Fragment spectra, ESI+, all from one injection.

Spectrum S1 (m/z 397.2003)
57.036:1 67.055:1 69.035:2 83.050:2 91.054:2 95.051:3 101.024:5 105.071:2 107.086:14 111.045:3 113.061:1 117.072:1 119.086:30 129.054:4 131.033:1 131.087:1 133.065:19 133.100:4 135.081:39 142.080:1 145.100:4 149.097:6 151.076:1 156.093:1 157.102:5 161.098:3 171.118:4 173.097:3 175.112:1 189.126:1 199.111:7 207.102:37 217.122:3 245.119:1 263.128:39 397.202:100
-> Ion formula probably C24H29O5+. Estimated probability 0.58. Retention time: 1.2 min.
Possible structures for C24H30O6 [M+H-H2O]+ (probability): Dimethyldibenzylidene sorbitol, Cc1ccc(C2OC3COC(c4ccc(C)c(C)c4)OC3C(C(O)CO)O2)cc1C: 0.10 | Cc1cc(C)cc(C2OC3COC(c4cc(C)cc(C)c4)OC3C(C(O)CO)O2)c1: 0.03 | not listed: 0.87

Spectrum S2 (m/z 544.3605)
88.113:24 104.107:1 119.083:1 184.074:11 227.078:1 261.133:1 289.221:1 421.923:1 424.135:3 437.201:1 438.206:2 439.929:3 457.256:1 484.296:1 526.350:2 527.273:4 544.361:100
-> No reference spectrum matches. Candidate ion formulas, none certain: C32H50NO6+, score 0.77. Small ions: 88.113 C5H14N+. Retention time: 1.1 min.

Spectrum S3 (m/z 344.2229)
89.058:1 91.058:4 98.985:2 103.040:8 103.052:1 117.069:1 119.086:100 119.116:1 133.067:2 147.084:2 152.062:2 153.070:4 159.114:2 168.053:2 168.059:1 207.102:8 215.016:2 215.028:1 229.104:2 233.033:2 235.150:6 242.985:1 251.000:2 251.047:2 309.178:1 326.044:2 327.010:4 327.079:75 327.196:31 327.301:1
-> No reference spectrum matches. No confident formula. Precursor loses NH3 to 327.196. Small ions: 119.086 C9H11+. Retention time: 1.2 min.

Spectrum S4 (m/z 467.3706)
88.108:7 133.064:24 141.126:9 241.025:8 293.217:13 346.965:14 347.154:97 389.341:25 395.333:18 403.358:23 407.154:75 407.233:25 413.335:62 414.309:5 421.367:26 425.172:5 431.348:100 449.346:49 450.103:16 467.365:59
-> Ion formula probably C28H51O5+. This scan alone may not settle the call. Retention time: 1.1 min.

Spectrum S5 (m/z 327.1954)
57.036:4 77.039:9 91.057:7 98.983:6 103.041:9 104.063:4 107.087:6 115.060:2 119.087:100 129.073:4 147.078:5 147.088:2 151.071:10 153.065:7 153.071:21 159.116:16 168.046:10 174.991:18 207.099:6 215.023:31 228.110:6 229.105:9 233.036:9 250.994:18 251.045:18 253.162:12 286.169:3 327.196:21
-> Ion formula probably C21H27O3+. Estimated probability 0.54. Retention time: 1.2 min.

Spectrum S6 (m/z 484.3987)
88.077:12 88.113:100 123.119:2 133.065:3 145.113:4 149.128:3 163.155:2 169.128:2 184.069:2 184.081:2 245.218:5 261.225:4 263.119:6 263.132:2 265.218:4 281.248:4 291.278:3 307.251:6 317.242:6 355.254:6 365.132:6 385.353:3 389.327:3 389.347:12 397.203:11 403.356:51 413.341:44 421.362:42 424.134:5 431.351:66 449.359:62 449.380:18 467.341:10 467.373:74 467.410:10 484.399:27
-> Ion formula probably C28H54NO5+. Estimated probability 0.69. Retention time: 1.2 min.

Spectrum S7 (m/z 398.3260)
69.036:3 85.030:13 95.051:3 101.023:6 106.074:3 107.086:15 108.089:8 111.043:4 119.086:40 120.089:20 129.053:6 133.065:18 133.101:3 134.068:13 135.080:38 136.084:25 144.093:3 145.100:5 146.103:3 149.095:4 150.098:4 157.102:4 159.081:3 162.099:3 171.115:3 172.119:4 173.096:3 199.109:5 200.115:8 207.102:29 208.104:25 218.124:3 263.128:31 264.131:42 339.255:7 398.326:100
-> Ion formula probably C23H44NO4+. Retention time: 1.2 min.

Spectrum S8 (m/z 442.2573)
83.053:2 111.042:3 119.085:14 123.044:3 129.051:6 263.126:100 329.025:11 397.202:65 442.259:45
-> Ion formula probably C26H36NO5+. This ion alone may not settle the call. Retention time: 1.1 min.

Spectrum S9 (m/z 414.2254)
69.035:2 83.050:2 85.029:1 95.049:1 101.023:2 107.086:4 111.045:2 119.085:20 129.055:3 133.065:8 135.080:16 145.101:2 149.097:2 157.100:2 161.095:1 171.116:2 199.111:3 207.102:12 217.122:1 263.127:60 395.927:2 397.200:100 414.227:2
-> Likely formula C24H28O5 ([M+NH4]+, ion C24H32NO5+). Estimated probability 0.86. Retention time: 1.2 min.

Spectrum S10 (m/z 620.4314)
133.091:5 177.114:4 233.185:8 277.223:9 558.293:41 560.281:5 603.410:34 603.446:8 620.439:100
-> Ion formula probably C32H62NO10+. Retention time: 1.2 min.

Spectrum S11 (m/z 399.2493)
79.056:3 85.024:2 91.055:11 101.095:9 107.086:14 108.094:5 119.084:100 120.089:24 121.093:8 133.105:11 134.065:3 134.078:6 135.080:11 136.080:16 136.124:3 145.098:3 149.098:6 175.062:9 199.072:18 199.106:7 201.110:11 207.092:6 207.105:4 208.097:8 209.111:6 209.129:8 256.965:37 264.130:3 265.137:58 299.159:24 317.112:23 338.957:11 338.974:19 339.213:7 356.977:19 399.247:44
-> Ion formula C18H40O7P+; adduct and structure open. This scan alone may not settle the call. Retention time: 1.1 min.

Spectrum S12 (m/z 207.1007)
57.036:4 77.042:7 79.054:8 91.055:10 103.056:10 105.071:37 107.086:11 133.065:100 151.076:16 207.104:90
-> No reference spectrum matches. No confident formula. Small ions: 107.086 C8H11+, 91.055 C7H7+. Retention time: 1.2 min.

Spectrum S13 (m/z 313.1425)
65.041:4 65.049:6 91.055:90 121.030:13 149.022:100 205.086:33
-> Ion formula C19H21O4+; adduct and structure open. This scan alone may not settle the call. Estimated probability 0.98. Retention time: 1.1 min.

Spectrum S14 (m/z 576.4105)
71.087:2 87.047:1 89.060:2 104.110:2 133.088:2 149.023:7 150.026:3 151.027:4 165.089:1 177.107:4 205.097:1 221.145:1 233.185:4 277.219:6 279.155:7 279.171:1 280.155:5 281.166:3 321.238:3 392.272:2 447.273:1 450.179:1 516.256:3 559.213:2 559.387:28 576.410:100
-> Likely Anapoe-X-114, CC(C)(C)CC(C)(C)c1ccc(OCCOCCOCCOCCOCCOCCOCCOCCO)cc1 (C30H54O9, [M+NH4]+). This scan alone may not settle the call. Estimated probability 0.70. Retention time: 1.2 min.
Possible structures for C30H54O9 [M+NH4]+ (probability): Anapoe-X-114, CC(C)(C)CC(C)(C)c1ccc(OCCOCCOCCOCCOCCOCCOCCOCCO)cc1: 0.70 | CCCCCCCCc1ccc(OCCOCCOCCOCCOCCOCCOCCOCCO)cc1: 0.03 | not listed: 0.27

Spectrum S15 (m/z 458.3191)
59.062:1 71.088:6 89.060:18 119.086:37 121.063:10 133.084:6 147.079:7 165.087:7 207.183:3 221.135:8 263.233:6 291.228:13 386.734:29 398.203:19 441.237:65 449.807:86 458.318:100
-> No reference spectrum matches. No confident formula. Small ions: 119.086 C9H11+, 89.060 C4H9O2+. Possible markers: 89.060 (polyethylene glycol unit). Retention time: 1.2 min.

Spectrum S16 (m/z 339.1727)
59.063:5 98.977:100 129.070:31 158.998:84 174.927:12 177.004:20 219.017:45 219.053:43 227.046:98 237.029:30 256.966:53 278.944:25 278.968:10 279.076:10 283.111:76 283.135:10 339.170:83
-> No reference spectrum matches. No confident formula. Precursor loses C4H8 to 283.111. Small ions: 129.070 C10H9+. Retention time: 1.1 min.

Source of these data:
Organism: Homo sapiens
Study design: Plasma lipidomics of patients with metabolic syndrome across several clinic visits, compared with control subjects. Pooled plasma, experiment pools and lipid standards serve as quality controls.
Material: plasma
Time: visit 4
Clinical group: metabolic syndrome
Data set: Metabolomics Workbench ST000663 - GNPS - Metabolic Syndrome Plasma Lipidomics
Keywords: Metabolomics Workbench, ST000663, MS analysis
